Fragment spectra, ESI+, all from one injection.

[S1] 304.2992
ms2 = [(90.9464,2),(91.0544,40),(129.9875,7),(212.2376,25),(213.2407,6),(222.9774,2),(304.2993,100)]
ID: Fragments with one fitting formula: 91.0544 C7H7+. Possible markers: 91.0544 (benzyl or tropylium). No formula scored well. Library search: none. Elutes at 12.2 min.

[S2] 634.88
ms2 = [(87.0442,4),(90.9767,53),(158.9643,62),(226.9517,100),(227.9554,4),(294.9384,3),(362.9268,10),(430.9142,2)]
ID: Likely inorganic or metal-containing ion. Elutes at 12.1 min.

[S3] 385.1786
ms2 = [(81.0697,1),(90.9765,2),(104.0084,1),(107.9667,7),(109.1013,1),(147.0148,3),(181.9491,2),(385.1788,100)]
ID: Fragments with one fitting formula: 109.1013 C8H13+, 81.0697 C6H9+. No formula scored well. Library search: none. Elutes at 12.1 min.

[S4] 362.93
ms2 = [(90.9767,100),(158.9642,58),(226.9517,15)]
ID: Reads as salt cluster ion (C2H9O10SNa6+). Elutes at 12.1 min.

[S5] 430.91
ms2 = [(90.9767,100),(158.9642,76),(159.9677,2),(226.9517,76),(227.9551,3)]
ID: Likely inorganic or metal-containing ion. Elutes at 12.2 min.

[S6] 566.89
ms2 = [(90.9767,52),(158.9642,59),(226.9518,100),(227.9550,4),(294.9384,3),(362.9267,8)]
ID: Likely inorganic or metal-containing ion. Elutes at 12.1 min.

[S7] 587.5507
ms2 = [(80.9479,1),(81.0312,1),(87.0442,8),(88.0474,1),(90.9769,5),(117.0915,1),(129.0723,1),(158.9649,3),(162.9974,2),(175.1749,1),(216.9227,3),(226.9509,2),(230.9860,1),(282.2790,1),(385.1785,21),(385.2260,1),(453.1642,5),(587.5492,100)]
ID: Likely inorganic or metal-containing ion. A better scan would help confirm this. Elutes at 12.1 min.

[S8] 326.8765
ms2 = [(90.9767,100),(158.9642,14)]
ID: Reads as salt cluster ion (C2H6O6Cl2Na4K+). Elutes at 12.1 min.

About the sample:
Source given for the study: environmental samples
Instrument: Q Exactive
Preparation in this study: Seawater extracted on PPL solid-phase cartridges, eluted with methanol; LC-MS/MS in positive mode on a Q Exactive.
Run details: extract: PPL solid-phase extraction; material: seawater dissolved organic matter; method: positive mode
Data set: Marine DOM Hawaii K-Bay Survey
Keywords: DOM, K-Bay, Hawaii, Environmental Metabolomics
